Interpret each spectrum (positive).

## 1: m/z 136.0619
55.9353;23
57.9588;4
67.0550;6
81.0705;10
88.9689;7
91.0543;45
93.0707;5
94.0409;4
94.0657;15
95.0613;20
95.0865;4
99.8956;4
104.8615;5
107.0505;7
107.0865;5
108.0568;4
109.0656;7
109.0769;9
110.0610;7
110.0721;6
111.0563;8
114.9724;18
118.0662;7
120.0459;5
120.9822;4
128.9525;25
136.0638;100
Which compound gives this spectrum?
Best ion formula, uncertain: C5H6N5+. The call may need more than this one scan. It comes off at 2.6 min.

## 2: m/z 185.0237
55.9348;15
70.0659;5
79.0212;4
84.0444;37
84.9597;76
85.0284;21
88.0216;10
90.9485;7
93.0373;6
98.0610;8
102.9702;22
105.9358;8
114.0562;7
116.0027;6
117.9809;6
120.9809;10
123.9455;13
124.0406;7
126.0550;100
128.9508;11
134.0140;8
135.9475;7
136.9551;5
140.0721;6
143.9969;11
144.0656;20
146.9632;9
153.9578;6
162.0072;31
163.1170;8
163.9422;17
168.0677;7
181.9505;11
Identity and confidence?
No confident match or formula. It comes off at 2.6 min.

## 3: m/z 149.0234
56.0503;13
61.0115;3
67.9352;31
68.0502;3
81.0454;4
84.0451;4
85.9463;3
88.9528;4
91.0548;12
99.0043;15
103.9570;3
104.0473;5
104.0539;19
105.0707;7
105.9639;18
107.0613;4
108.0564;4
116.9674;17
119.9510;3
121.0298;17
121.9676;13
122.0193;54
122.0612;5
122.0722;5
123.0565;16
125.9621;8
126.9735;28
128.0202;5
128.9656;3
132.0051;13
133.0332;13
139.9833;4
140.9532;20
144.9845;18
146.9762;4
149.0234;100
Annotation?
Best ion formula, uncertain: C8H5O3+. Much of the strong signal is not assigned to this ion. It comes off at 2.7 min.

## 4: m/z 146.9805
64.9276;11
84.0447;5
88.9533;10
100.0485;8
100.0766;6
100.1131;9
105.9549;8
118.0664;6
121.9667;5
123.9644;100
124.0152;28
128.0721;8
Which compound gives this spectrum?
Not annotated. It comes off at 2.9 min.

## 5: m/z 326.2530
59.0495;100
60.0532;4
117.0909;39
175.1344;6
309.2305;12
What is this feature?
[M+NH4]+ of C15H32O6, probably PPG (5), CC(O)COC(C)COC(C)COC(C)COC(C)CO. (p = 0.71). It comes off at 2.9 min.
Ranked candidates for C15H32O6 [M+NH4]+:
PPG (5), CC(O)COC(C)COC(C)COC(C)COC(C)CO (0.71)
OCCCOCCCOCCCOCCCOCCCO (0.09)
CC(O)COCC(C)OC(C)COCC(C)OC(C)CO (0.03)
not listed (0.17)
Peak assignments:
59.0495: C3H7O+
117.0909: C6H13O2+

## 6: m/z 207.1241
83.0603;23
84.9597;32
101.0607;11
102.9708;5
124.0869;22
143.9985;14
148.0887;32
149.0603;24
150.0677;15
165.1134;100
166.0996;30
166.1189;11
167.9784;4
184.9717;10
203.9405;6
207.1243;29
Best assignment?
Composition C10H15N4O+; not identified further. It comes off at 2.9 min.

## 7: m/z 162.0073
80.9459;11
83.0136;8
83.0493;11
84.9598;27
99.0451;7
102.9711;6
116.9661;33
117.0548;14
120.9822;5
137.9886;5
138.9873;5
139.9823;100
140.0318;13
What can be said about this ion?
Likely inorganic or metal-containing ion. (p = 0.80). It comes off at 2.9 min.

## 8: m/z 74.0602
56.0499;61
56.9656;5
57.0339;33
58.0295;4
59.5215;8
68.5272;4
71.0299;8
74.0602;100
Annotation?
Ion C3H8NO+, likely [M+H]+ of C3H7NO; structure open. (p = 0.99). It comes off at 3.0 min.
Ranked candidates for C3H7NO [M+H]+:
Aminoacetone, CC(=O)CN (0.27)
Propanamide, CCC(N)=O (0.04)
3-Aminopropanal, NCCC=O (0.03)
not listed (0.66)
Peak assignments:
56.0499: C3H6N+ loss of H2O
57.0339: C3H5O+ loss of NH3
58.0295: C2H4NO+ loss of CH4
74.0602: precursor

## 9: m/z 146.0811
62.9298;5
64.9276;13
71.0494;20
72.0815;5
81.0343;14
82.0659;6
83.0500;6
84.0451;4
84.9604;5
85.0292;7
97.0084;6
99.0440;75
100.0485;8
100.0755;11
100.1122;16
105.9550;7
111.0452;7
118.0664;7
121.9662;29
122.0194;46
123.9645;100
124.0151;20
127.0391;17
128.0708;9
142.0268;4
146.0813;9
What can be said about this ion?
Composition C6H12NO3+; not identified further. Much of the strong signal is not assigned to this ion. It comes off at 3.0 min.

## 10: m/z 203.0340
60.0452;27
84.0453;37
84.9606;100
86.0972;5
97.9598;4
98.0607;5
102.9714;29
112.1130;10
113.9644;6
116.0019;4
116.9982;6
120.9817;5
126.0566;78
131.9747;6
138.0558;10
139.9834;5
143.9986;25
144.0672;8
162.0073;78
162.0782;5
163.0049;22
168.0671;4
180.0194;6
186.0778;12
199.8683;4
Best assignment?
Probably not a sample metabolite as such: calcium adduct ion, CaC6H10N3ONa+. (p = 0.55). It comes off at 3.1 min.

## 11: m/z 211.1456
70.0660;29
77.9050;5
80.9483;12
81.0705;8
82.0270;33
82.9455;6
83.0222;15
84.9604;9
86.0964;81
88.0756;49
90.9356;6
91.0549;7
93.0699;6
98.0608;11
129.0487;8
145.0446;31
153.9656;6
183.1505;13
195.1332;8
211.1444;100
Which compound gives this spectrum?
Best ion formula, uncertain: C11H19N2O2+. This scan alone may not settle the call. (p = 0.62). It comes off at 3.1 min.
Ranked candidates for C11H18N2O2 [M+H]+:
Cyclo(proline-leucine), CC(C)CC1NC(=O)C2CCCN2C1=O (0.39)
not listed (0.61)
Peak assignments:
70.0660: C4H8N+ loss of C7H11NO2
81.0705: C6H9+ loss of C5H10N2O2
86.0964: C5H12N+ loss of C6H7NO2
88.0756: C4H10NO+ loss of C7H9NO
91.0549: C7H7+ loss of C4H12N2O2
93.0699: C7H9+ loss of C4H10N2O2
98.0608: C5H8NO+ loss of C6H11NO
211.1444: precursor

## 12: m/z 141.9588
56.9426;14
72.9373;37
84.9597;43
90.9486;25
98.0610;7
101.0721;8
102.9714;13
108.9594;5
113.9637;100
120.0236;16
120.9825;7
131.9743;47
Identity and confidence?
Probably not a sample metabolite as such: iron adduct ion, FeC3H4NO2+. (p = 0.97). It comes off at 3.1 min.

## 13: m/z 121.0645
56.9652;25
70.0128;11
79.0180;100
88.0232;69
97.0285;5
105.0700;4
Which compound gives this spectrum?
Composition C8H9O+; not identified further. Much of the strong signal is not assigned to this ion. It comes off at 3.2 min.

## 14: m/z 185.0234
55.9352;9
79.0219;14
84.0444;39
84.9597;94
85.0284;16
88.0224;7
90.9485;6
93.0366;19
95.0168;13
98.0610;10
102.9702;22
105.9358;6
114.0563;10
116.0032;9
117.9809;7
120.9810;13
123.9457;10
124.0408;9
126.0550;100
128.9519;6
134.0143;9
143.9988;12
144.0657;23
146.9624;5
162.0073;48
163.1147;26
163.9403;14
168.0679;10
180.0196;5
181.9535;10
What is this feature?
No annotation. It comes off at 3.3 min.

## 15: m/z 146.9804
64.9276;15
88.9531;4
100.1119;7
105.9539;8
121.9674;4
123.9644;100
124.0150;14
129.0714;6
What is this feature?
Likely inorganic or metal-containing ion. (p = 0.80). It comes off at 3.5 min.

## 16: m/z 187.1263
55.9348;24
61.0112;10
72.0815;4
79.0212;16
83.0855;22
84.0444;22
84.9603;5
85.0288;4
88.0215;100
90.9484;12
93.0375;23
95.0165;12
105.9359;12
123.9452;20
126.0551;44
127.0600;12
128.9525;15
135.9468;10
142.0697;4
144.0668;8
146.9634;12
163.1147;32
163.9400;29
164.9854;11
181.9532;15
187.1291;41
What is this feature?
Best ion formula, uncertain: C9H19N2S+. Much of the strong signal is not assigned to this ion. It comes off at 3.5 min.

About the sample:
MS platform: Q-Exactive
Sample: run type: blank
Data set: Mouse Fecal Metabolites
Tags: Mouse, Fecal, Feces
